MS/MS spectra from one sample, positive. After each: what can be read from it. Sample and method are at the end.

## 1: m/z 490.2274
vs [>70%]: 215.1057 [C14H15O2+] / 157.0995 [C12H13+]
s [30-70%]: 243.0994 [C15H15O3+] / 233.1147 [C14H17O3+] / 143.0811 / 159.1142 / 151.0742 [C9H11O2+] / 261.1075 / 187.1107 [C13H15O+]
m [10-30%]: 175.0778 / 216.1102 / 197.0904 / 199.1102 [C14H15O+] / 169.1000 [C13H13+] / 95.0840 [C7H11+] / 189.1251 [C13H17O+] / 156.0967 / 135.0777 / 205.1230 / 171.0981 / 119.0840 [C9H11+] / 111.0427 [C6H7O2+]
Result: Tentative composition C22H36NO11+. (p = 0.58). Observed at 11.9 min.

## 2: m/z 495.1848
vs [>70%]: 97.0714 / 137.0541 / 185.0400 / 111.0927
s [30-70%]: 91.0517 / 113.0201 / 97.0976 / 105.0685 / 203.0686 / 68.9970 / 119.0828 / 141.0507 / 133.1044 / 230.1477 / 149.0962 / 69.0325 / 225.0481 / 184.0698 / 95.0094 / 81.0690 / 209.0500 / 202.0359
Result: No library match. No formula scored well. Small ions: 149.0962 C10H13O+, 81.0690 C6H9+. Observed at 11.9 min.

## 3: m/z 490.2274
vs [>70%]: 215.1047 [C14H15O2+] / 261.1094 [C15H17O4+] / 233.1154 [C14H17O3+]
s [30-70%]: 243.1007 [C15H15O3+] / 157.1018 / 293.1393 [C19H19NO2+•]
m [10-30%]: 151.0761 / 311.1489 [C16H23O6+] / 171.1126 / 187.1121 [C13H15O+] / 262.1056 [C14H16NO4+] / 205.1227 [C13H17O2+] / 275.1272 / 179.0702 [C10H11O3+] / 143.0815 / 244.1032 / 216.1114 / 123.0803 [C8H11O+] / 105.0666 / 175.0721 / 294.1386 / 173.0942 [C12H13O+]
Result: Tentative composition C22H36NO11+. (p = 0.54). Observed at 11.8 min.

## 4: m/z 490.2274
vs [>70%]: 215.1059 [C14H15O2+] / 233.1175 [C14H17O3+] / 261.1125 [C15H17O4+]
s [30-70%]: 243.0994 [C15H15O3+] / 151.0725 / 293.1334
m [10-30%]: 157.0972 / 311.1490 [C16H23O6+] / 187.1104 [C13H15O+] / 161.0555 / 275.1218 / 143.0743 / 234.1197 / 159.1144 / 175.0747 [C11H11O2+] / 244.0999 / 216.1151 [C14H16O2+•] / 247.1296 / 111.0923 / 279.1243 / 55.0521 / 195.1060
Result: Likely formula C22H32O11 ([M+NH4]+, ion C22H36NO11+). (p = 0.80). Observed at 11.9 min.

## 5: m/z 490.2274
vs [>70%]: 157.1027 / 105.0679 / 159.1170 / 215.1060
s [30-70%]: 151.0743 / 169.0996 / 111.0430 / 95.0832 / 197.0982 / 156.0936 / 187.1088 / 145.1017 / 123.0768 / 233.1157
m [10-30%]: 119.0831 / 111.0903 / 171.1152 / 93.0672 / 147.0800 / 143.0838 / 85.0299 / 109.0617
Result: Tentative composition C22H36NO11+. Observed at 11.8 min.

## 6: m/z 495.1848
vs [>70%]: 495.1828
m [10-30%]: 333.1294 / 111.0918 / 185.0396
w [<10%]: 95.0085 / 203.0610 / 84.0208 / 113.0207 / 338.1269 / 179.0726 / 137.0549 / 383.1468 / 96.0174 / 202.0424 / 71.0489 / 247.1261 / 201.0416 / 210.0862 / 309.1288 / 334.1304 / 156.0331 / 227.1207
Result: Tentative composition C22H32NaO11+. Another ion of the same compound would help confirm this. Observed at 11.8 min.

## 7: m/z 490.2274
vs [>70%]: 215.1034 / 261.1092 [C15H17O4+] / 233.1165 [C14H17O3+]
s [30-70%]: 243.0969 / 293.1387 [C16H21O5+] / 151.0751 [C9H11O2+]
m [10-30%]: 311.1465 [C16H23O6+] / 157.0992 [C12H13+] / 171.1122 / 83.0482 [C5H7O+] / 159.1153 [C12H15+] / 275.1270 / 205.1214 [C13H17O2+] / 100.0771 / 234.1158 / 262.1148 / 216.1079 / 97.0755 / 179.0700 [C10H11O3+] / 197.0968
w [<10%]: 143.0814 / 187.1096 [C13H15O+]
Result: Likely formula C22H32O11 ([M+NH4]+, ion C22H36NO11+). (p = 0.87). Observed at 11.8 min.

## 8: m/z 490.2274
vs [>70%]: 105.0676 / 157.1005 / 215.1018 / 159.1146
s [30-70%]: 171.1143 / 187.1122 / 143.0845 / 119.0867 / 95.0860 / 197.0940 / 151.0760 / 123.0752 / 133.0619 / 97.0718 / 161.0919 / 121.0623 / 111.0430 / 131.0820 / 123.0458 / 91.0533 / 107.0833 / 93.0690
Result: Ion formula C22H36NO11+; adduct and structure open. This scan alone may not settle the call. Some main peaks are unassigned, so the spectrum may be mixed. Observed at 11.9 min.

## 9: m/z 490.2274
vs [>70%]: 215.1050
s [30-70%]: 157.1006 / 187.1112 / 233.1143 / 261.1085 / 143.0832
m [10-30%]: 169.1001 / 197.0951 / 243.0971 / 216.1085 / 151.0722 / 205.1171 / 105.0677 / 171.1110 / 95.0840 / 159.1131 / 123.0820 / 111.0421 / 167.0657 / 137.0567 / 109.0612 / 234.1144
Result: Ion formula C22H36NO11+; adduct and structure open. This scan alone may not settle the call. Observed at 11.8 min.

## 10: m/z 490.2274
vs [>70%]: 215.1060 [C14H15O2+] / 157.0998 [C12H13+]
s [30-70%]: 151.0736 [C9H11O2+] / 261.1086 / 159.1165 [C12H15+] / 187.1123 [C13H15O+] / 233.1163 [C14H17O3+] / 197.0945 [C14H13O+] / 123.0768 / 111.0423 [C6H7O2+]
m [10-30%]: 175.0719 / 243.0997 [C15H15O3+] / 205.1181 / 83.0517 / 169.1001 [C13H13+] / 105.0687 [C8H9+] / 171.1155 [C13H15+] / 216.1115 / 97.0664 / 152.0762 / 179.0677 / 145.1024
Result: Tentative composition C22H36NO11+. (p = 0.57). Observed at 11.8 min.

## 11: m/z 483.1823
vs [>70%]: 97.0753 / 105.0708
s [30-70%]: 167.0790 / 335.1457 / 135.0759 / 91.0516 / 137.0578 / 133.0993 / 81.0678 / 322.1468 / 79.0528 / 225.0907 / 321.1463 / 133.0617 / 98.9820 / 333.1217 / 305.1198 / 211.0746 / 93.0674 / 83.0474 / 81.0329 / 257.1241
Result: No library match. No formula scored well. Small ions: 97.0753 C5H9N2+. Observed at 11.7 min.

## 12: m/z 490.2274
vs [>70%]: 261.1096 [C15H17O4+] / 215.1037 / 233.1157 [C14H17O3+]
s [30-70%]: 151.0740 [C9H11O2+] / 243.1007 [C15H15O3+] / 293.1367 [C16H21O5+] / 157.0998 [C12H13+]
m [10-30%]: 311.1463 [C16H23O6+] / 159.1151 [C12H15+] / 217.1245 / 187.1084 / 262.1127 / 216.1111 / 97.0735 / 175.0771 / 105.0705 [C8H9+] / 137.0565 / 121.0652 [C8H9O+]
w [<10%]: 123.0799 [C8H11O+] / 111.0896 / 247.1337 / 490.2263 [precursor]
Result: Likely formula C22H32O11 ([M+NH4]+, ion C22H36NO11+). (p = 0.88). Observed at 11.8 min.

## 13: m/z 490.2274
vs [>70%]: 215.1066 [C14H15O2+]
s [30-70%]: 157.0999 [C12H13+] / 151.0748 [C9H11O2+] / 171.1149 [C13H15+] / 261.1112 [C15H17O4+] / 233.1178 [C14H17O3+] / 123.0786 [C8H11O+] / 105.0710 / 187.1100 [C13H15O+] / 159.1145
m [10-30%]: 111.0418 / 243.1000 [C15H15O3+] / 95.0849 [C7H11+] / 143.0881 / 217.1212 [C14H17O2+] / 197.0939 [C14H13O+] / 169.0995 [C13H13+] / 189.1279 [C13H17O+] / 179.0697 [C10H11O3+] / 199.1122 [C14H15O+] / 107.0826 / 205.1221 [C13H17O2+]
Result: Likely formula C22H32O11 ([M+NH4]+, ion C22H36NO11+). This scan alone may not settle the call. (p = 0.74). Observed at 11.8 min.

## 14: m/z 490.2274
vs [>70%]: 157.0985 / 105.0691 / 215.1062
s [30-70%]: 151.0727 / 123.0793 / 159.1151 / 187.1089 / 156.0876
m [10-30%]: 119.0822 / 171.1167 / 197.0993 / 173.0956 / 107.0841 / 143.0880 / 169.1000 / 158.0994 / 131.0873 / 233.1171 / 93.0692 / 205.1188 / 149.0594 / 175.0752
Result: Tentative composition C22H36NO11+. Observed at 11.8 min.

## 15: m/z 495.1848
vs [>70%]: 185.0390
s [30-70%]: 495.1827 [precursor] / 95.0125 [C5H3O2+] / 113.0192 [C3H6NaO3+] / 111.0923 / 203.0697 [C12H11O3+] / 84.0169 / 163.0745 [C10H11O2+] / 107.0847 [C8H11+] / 333.1232
m [10-30%]: 55.0534 [C4H7+] / 93.0695 [C7H9+] / 137.0554 [C6H10NaO2+] / 147.0807 [C10H11O+] / 151.0729 [C7H12NaO2+] / 148.0736 / 149.0887 / 139.0340 / 133.0931 / 225.0806 / 133.0662 / 167.0719
Result: Tentative composition C22H32NaO11+. Another ion of the same compound would help confirm this. (p = 0.61). Observed at 11.8 min.

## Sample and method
Sample origin: Sarcandra hainanensis
Instrument: 6520B Q-TOF LC/MS
Sample metadata: material: plant extract
Data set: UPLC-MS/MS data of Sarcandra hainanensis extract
